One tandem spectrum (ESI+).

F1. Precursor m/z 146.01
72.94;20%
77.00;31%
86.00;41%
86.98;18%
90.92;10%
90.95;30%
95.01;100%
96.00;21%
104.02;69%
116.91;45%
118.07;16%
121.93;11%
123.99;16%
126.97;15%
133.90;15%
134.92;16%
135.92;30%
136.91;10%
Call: Reads as inorganic or metal-containing ion. A better scan would help confirm this. It comes off at 0.5 min.

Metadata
Acquired on: Maxis II HD Bruker q-TOF
Study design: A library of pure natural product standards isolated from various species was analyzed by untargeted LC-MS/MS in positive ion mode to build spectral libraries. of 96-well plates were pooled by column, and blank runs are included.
Run type: blank
Data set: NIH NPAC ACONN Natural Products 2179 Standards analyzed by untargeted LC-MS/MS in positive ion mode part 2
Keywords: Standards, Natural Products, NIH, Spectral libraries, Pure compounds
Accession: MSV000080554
